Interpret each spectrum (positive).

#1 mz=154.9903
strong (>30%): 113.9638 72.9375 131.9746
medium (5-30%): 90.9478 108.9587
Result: Likely inorganic or metal-containing ion. (p = 0.80). Observed at 9.5 min.

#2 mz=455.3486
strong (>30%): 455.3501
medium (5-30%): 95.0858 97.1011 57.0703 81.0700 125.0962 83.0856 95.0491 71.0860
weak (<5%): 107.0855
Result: Ranked ion formulas (unconfirmed): C25H47N2O5+ (score 0.67, explains 94%). Under C25H47N2O5+: fragments: 125.0962 C8H13O+, 107.0855 C8H11+, 97.1011 C7H13+, 95.0858 C7H11+, 95.0491 C6H7O+, 83.0856 C6H11+, 81.0700 C6H9+, 71.0860 C5H11+, 57.0703 C4H9+. Observed at 9.0 min.

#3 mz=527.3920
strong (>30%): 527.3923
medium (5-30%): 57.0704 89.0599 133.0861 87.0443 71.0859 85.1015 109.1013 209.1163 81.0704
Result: Small ions: 133.0861 C6H13O3+, 109.1013 C8H13+, 89.0599 C4H9O2+, 87.0443 C4H7O2+, 85.1015 C6H13+, 81.0704 C6H9+, 71.0859 C5H11+, 57.0704 C4H9+. Commonly read as 133.0861 (polyethylene glycol unit), 89.0599 (polyethylene glycol unit), though other structures fit. Observed at 8.9 min.

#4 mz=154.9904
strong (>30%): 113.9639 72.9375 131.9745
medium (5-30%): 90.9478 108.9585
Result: Likely inorganic or metal-containing ion. (p = 0.80). Observed at 8.8 min.

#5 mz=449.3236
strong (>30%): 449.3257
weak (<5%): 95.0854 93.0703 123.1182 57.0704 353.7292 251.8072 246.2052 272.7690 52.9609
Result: Ion formula C25H46NaO5+; adduct and structure open. This ion alone may not settle the call. Observed at 8.9 min.

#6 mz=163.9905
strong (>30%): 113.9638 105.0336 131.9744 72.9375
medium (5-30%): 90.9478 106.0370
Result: Likely inorganic or metal-containing ion. (p = 0.80). Observed at 9.2 min.

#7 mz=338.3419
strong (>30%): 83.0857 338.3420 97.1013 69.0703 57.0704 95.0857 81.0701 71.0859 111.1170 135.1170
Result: Ion C22H44NO+, likely [M+H]+ of C22H43NO; structure open. Likely class: Fatty Acyls. (p = 0.95). Observed at 9.1 min.
Peaks:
  338.3420 C22H44NO+ precursor
  135.1170 C10H15+
  111.1170 C8H15+
  97.1013 C7H13+
  95.0857 C7H11+
  83.0857 C6H11+
  81.0701 C6H9+
  71.0859 C5H11+
  69.0703 C5H9+
  57.0704 C4H9+

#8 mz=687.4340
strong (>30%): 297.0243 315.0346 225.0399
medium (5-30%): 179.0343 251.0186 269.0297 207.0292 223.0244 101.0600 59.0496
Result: Small ions: 101.0600 C5H9O2+, 59.0496 C3H7O+. Observed at 9.1 min.

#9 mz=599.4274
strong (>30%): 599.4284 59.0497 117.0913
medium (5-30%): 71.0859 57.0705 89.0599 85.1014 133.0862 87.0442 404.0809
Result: Small ions: 133.0862 C6H13O3+, 117.0913 C6H13O2+, 89.0599 C4H9O2+, 87.0442 C4H7O2+, 85.1014 C6H13+, 71.0859 C5H11+, 59.0497 C3H7O+, 57.0705 C4H9+. Commonly read as 89.0599 (polyethylene glycol unit), though other structures fit. Ranked ion formulas (unconfirmed): C32H59N2O8+ (score 0.29, explains 90%). Observed at 9.0 min.

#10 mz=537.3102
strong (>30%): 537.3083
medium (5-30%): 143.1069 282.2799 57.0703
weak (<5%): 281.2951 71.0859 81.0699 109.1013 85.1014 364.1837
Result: Ion formula probably C31H47NaO4P+. This ion alone may not settle the call. Observed at 8.9 min.

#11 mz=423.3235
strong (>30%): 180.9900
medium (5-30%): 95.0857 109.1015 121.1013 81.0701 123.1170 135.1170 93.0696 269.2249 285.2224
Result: Small ions: 135.1170 C10H15+, 123.1170 C9H15+, 121.1013 C9H13+, 109.1015 C8H13+, 95.0857 C7H11+, 93.0696 C7H9+, 81.0701 C6H9+. Observed at 9.2 min.

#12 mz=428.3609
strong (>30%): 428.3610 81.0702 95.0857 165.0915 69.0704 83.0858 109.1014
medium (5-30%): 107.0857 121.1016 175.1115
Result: Ion formula probably C29H47O2+. What was isolated is the M+1 isotope of that ion. (p = 0.79). Observed at 8.9 min.

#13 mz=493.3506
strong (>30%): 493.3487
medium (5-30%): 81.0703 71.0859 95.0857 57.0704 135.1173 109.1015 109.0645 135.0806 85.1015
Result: Ion formula probably C27H50NaO6+. A better scan would help confirm this. (p = 0.70). Observed at 8.8 min.
Peaks:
  493.3487 C27H50NaO6+ precursor
  135.1173 C10H15+
  135.0806 C9H11O+
  109.1015 C8H13+
  109.0645 C7H9O+
  95.0857 C7H11+
  85.1015 C6H13+
  81.0703 C6H9+
  71.0859 C5H11+
  57.0704 C4H9+

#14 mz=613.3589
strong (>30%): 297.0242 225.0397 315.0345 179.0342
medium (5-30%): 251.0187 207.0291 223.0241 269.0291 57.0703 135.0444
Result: Ranked ion formulas (unconfirmed): C32H53O11+ (score 0.67, explains 100%). If right, neutral C32H52O11, [M+H]+. Under C32H53O11+: fragments: 315.0345 C12H11O10+, 297.0242 C12H9O9+, 269.0291 C11H9O8+, 251.0187 C11H7O7+, 225.0397 C10H9O6+, 223.0241 C10H7O6+, 207.0291 C10H7O5+, 179.0342 C9H7O4+, 135.0444 C8H7O2+, 57.0703 C4H9+. Observed at 9.1 min.

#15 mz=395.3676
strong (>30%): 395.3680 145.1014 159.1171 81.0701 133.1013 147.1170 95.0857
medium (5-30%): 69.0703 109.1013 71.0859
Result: Ion C29H47+, likely [M+H-2H2O]+ of C29H50O2; structure open. Likely class: Steroids and steroid derivatives. (p = 0.86). Observed at 9.1 min.
Peaks:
  395.3680 C29H47+ precursor
  159.1171 C12H15+
  147.1170 C11H15+
  145.1014 C11H13+
  133.1013 C10H13+
  109.1013 C8H13+
  95.0857 C7H11+
  81.0701 C6H9+
  71.0859 C5H11+
  69.0703 C5H9+

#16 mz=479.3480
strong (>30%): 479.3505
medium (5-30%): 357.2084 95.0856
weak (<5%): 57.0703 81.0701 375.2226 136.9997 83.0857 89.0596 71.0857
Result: Ion formula probably C30H48NaO3+. A better scan would help confirm this. (p = 0.83). Observed at 8.8 min.
Structure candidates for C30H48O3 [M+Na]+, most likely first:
  Testosterone undecanoate, CCCCCCCCCCC(=O)OC1CCC2C3CCC4=CC(=O)CCC4(C)C3CCC12C, p=25%
  something else, p=75%
Peaks:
  479.3505 C30H48NaO3+ precursor
  95.0856 C7H11+
  83.0857 C6H11+
  81.0701 C6H9+
  71.0857 C5H11+
  57.0703 C4H9+

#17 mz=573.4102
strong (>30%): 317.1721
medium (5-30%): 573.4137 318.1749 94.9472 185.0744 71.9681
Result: Ion formula probably C33H58NaO6+. This ion alone may not settle the call. (p = 0.59). Observed at 9.4 min.
Peaks:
  573.4137 C33H58NaO6+ precursor
  317.1721 C17H26NaO4+

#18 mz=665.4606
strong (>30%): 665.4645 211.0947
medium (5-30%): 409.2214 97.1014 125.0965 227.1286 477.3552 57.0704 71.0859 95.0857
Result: Ion formula probably C36H66NaO9+. Observed at 9.0 min.
Peaks:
  665.4645 C36H66NaO9+ precursor
  477.3552 C27H50NaO5+
  409.2214 C20H34NaO7+
  227.1286 C12H19O4+
  211.0947 C9H16NaO4+
  125.0965 C8H13O+
  97.1014 C7H13+
  95.0857 C7H11+
  71.0859 C5H11+
  57.0704 C4H9+

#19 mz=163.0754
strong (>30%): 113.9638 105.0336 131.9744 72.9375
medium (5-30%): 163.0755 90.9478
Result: Ion formula C10H11O2+; adduct and structure open. Much of the strong signal is not assigned to this ion. Observed at 9.4 min.

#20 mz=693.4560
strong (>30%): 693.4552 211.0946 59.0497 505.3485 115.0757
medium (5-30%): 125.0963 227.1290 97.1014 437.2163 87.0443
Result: Ion formula probably C37H66NaO10+. Observed at 8.9 min.
Peaks:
  693.4552 C37H66NaO10+ precursor
  505.3485 C28H50NaO6+
  437.2163 C21H34NaO8+
  227.1290 C12H19O4+
  211.0946 C9H16NaO4+
  125.0963 C8H13O+
  115.0757 C6H11O2+
  97.1014 C7H13+
  87.0443 C4H7O2+
  59.0497 C3H7O+

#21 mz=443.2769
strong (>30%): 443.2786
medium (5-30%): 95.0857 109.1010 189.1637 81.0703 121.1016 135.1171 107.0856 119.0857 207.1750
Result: Ion C25H40NaO5+, likely [M+Na]+ of C25H40O5; structure open. (p = 0.85). Observed at 8.9 min.
Peaks:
  443.2786 C25H40NaO5+ precursor
  207.1750 C14H23O+
  189.1637 C14H21+
  135.1171 C10H15+
  121.1016 C9H13+
  119.0857 C9H11+
  109.1010 C8H13+
  107.0856 C8H11+
  95.0857 C7H11+
  81.0703 C6H9+

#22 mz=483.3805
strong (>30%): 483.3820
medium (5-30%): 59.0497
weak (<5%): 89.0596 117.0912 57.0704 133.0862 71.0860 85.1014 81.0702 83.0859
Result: Small ions: 133.0862 C6H13O3+, 117.0912 C6H13O2+, 89.0596 C4H9O2+, 85.1014 C6H13+, 83.0859 C6H11+, 81.0702 C6H9+, 71.0860 C5H11+, 59.0497 C3H7O+, 57.0704 C4H9+. Commonly read as 89.0596 (polyethylene glycol unit), though other structures fit. Observed at 9.1 min.

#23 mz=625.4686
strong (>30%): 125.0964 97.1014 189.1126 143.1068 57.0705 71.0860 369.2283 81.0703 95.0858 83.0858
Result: Ranked ion formulas (unconfirmed): C36H65O8+ (score 0.61, explains 100%). If right, neutral C36H64O8, [M+H]+. Under C36H65O8+: main product ions: 369.2283 C20H33O6+, 189.1126 C9H17O4+, 143.1068 C8H15O2+, 125.0964 C8H13O+, 97.1014 C7H13+, 95.0858 C7H11+, 83.0858 C6H11+, 81.0703 C6H9+, 71.0860 C5H11+, 57.0705 C4H9+. Observed at 9.0 min.

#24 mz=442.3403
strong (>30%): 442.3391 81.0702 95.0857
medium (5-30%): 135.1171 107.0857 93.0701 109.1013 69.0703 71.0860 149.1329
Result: Small ions: 149.1329 C11H17+, 135.1171 C10H15+, 109.1013 C8H13+, 107.0857 C8H11+, 95.0857 C7H11+, 93.0701 C7H9+, 81.0702 C6H9+, 71.0860 C5H11+, 69.0703 C5H9+. Observed at 9.0 min.

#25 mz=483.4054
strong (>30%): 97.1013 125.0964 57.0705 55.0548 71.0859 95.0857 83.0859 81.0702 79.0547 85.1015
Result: Ion formula probably C29H55O5+. A better scan would help confirm this. (p = 0.74). Observed at 9.0 min.
Peaks:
  125.0964 C8H13O+
  97.1013 C7H13+
  95.0857 C7H11+
  85.1015 C6H13+
  83.0859 C6H11+
  81.0702 C6H9+
  79.0547 C6H7+
  71.0859 C5H11+
  57.0705 C4H9+
  55.0548 C4H7+

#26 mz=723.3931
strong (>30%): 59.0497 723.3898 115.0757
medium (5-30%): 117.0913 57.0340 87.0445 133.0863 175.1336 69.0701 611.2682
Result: Small ions: 133.0863 C6H13O3+, 117.0913 C6H13O2+, 115.0757 C6H11O2+, 87.0445 C4H7O2+, 69.0701 C5H9+, 59.0497 C3H7O+, 57.0340 C3H5O+. Ranked ion formulas (unconfirmed): C42H59O8S+ (score 0.44, explains 77%); C36H60NaO13+ (score 0.27, explains 73%); C38H59O13+ (score 0.15, explains 73%). Observed at 9.1 min.

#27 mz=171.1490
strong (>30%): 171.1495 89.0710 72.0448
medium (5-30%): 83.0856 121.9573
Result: Ion C9H19N2O+, likely [M+H]+ of C9H18N2O; structure open. (p = 0.90). Observed at 9.3 min.
Structure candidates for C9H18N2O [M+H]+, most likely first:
  3-Cyclohexyl-1,1-dimethylurea, CN(C)C(=O)NC1CCCCC1, p=28%
  something else, p=72%
Peaks:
  171.1495 C9H19N2O+ precursor
  89.0710 C3H9N2O+ (loss of C6H10)
  83.0856 C6H11+ (loss of C3H8N2O)
  72.0448 C3H6NO+ (loss of C6H13N)

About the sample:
Source: Homo sapiens
Mass spectrometer: Q Exactive
Extract: 90% methanol
Material: feces
Swab type: S2
Method: C18 RP-UHPLC Q Exactive positive
Title: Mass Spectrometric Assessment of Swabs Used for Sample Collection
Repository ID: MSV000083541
